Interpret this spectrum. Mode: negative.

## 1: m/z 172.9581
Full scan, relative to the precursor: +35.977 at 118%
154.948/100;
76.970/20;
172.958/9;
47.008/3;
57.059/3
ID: Losses from the precursor: H2O to 154.948. Ion formula probably C2H5O5S2-. Another ion of the same compound would help confirm this. (p = 0.70). RT 15.9 min. Collision energy 77.

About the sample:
Sample origin: Escherichia coli
Acquired on: Thermo Orbitrap Exploris 240
Time: 4 h
Dose: 4x MIC
Material: bacterial cell pellet
Strain: clinical isolate
Data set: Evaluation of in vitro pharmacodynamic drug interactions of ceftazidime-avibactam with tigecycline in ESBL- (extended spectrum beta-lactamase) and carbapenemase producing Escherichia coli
